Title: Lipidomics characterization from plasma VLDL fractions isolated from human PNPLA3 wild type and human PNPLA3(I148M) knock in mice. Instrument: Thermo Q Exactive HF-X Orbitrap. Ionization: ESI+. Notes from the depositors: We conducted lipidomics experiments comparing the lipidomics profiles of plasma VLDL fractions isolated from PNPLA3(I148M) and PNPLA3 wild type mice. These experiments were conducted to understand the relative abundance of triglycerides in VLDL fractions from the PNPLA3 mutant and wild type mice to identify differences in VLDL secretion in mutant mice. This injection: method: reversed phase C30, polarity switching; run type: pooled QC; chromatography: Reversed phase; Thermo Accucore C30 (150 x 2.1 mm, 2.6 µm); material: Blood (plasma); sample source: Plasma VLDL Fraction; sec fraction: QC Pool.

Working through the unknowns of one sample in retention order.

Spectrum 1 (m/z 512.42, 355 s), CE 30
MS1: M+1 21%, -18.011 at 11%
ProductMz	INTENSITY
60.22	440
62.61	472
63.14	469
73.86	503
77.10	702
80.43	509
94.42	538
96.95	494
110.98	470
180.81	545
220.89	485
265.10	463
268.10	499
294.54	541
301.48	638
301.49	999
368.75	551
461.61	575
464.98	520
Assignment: The ion is C26H58NO8+. This scan alone may not settle the call.

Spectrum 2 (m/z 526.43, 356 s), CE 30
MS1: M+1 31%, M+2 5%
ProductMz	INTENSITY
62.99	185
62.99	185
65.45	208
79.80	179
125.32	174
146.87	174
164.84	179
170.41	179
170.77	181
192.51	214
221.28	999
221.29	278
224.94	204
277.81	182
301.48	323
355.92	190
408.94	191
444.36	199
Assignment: The ion is C27H60NO8+. This scan alone may not settle the call.

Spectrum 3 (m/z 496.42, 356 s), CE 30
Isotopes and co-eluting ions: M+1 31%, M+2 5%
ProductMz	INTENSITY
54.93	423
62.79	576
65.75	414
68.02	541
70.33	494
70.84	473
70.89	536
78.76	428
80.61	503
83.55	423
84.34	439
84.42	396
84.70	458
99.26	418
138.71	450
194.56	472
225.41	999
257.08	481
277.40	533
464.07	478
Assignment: The ion is C26H58NO7+. This scan alone may not settle the call.

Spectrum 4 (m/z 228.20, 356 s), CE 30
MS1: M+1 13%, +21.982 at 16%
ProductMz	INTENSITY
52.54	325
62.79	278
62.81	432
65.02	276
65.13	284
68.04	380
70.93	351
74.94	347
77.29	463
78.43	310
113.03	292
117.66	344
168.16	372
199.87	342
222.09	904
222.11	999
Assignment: The ion is C13H26NO2+. This scan alone may not settle the call.

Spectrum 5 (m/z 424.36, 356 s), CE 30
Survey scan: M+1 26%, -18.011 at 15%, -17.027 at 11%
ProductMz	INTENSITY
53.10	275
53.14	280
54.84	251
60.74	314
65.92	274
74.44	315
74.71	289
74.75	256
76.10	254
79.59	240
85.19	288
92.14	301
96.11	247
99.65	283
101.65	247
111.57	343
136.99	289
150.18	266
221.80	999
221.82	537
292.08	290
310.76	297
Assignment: The ion is C22H50NO6+. This scan alone may not settle the call.

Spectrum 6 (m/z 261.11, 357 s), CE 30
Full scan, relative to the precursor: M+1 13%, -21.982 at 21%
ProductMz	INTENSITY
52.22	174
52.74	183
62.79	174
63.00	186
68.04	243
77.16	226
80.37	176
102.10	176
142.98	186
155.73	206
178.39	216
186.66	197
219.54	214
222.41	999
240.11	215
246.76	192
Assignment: Best ion formula, uncertain: C13H18NaO4+. This ion alone may not settle the call.

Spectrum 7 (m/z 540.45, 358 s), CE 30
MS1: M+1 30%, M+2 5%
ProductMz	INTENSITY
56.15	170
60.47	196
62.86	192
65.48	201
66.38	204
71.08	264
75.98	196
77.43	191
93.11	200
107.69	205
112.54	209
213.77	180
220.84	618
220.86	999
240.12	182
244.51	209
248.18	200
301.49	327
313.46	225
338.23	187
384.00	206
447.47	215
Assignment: The ion is C28H62NO8+. This scan alone may not settle the call.

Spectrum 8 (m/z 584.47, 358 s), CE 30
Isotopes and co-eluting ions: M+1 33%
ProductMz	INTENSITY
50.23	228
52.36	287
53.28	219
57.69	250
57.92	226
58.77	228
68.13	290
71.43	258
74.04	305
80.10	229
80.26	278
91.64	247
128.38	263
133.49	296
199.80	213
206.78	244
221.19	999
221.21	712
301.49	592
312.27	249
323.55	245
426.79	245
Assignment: Best ion formula, uncertain: C30H66NO9+. This scan alone may not settle the call.

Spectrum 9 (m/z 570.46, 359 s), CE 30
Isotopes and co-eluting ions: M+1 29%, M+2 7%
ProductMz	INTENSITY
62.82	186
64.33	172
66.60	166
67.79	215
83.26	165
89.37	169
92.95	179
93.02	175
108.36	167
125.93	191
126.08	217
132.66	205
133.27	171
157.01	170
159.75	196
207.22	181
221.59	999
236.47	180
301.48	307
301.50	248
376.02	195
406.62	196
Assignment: The ion is C29H64NO9+. This scan alone may not settle the call.

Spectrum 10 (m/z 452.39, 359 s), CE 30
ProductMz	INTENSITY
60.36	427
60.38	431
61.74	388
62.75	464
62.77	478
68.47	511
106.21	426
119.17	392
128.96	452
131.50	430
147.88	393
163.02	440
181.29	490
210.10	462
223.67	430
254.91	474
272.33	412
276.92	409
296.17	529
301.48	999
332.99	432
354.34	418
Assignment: The ion is C24H54NO6+. This scan alone may not settle the call. The spectrum may be mixed.

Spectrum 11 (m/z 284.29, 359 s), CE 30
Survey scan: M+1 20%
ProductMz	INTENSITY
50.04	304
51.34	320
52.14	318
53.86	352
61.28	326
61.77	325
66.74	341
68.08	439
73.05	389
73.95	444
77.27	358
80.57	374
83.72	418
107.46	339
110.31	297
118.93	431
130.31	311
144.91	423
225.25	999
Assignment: Best ion formula, uncertain: C18H38NO+. This ion alone may not settle the call.

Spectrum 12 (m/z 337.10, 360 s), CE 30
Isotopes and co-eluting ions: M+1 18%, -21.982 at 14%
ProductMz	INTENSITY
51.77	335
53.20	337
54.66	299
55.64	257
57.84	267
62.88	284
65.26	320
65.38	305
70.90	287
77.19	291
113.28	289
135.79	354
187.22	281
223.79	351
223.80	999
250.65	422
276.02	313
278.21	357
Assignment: Best ion formula, uncertain: C18H18NaO5+. This ion alone may not settle the call.

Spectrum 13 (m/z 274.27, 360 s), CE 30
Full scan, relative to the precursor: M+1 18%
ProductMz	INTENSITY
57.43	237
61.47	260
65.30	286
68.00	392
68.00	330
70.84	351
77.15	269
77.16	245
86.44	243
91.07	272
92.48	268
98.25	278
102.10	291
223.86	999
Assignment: The ion is C16H36NO2+. This scan alone may not settle the call.

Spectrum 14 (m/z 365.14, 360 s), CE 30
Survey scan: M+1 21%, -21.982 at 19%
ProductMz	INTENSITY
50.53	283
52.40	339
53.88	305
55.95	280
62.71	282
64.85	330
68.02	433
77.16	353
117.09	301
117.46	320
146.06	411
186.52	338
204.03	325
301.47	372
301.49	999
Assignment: Best ion formula, uncertain: C20H22NaO5+. This ion alone may not settle the call.

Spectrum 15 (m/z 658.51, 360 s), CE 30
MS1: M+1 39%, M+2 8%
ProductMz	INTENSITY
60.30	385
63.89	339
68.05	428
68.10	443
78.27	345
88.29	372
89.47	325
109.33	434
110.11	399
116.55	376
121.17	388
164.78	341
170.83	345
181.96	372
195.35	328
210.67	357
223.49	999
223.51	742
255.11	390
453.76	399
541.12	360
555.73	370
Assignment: The ion is C33H72NO11+. This scan alone may not settle the call.

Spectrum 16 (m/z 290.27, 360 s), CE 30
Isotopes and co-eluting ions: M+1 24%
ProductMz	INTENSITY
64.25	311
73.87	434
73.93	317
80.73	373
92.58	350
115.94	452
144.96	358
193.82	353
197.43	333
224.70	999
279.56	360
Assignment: Best ion formula, uncertain: C16H36NO3+. This scan alone may not settle the call.

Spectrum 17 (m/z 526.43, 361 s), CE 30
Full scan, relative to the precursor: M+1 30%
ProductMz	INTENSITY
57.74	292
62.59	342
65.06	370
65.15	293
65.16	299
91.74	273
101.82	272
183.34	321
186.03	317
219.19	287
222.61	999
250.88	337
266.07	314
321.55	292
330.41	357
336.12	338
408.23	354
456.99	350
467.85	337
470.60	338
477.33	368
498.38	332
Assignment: The ion is C27H60NO8+. This scan alone may not settle the call.

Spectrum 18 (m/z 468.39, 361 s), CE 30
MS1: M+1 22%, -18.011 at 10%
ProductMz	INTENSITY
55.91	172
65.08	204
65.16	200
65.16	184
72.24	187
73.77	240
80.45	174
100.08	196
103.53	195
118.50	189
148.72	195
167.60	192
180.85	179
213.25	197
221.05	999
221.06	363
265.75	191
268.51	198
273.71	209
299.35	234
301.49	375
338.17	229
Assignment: Best ion formula, uncertain: C24H54NO7+. This scan alone may not settle the call.

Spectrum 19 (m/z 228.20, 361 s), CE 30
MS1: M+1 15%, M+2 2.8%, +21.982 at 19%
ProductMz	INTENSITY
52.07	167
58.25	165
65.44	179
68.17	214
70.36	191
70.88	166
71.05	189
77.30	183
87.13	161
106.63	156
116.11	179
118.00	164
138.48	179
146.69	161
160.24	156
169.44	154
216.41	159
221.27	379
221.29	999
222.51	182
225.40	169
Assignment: The ion is C13H26NO2+. This scan alone may not settle the call.

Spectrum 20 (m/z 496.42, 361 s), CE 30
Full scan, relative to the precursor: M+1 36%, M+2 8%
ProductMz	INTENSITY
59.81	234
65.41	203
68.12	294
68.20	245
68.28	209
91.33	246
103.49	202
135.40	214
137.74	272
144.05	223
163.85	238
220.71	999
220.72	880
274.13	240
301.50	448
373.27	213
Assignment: The ion is C26H58NO7+. This scan alone may not settle the call.

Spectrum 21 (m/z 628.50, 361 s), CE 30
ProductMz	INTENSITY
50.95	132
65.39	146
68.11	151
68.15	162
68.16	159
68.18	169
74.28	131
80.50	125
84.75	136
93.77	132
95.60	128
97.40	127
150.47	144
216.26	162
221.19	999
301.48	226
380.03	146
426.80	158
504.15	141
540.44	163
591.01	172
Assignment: The ion is C32H70NO10+. This scan alone may not settle the call. The spectrum may be mixed.

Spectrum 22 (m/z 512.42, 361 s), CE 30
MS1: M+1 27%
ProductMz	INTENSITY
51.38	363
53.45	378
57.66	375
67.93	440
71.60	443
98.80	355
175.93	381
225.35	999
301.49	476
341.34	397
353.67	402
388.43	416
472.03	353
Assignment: The ion is C26H58NO8+. This scan alone may not settle the call.
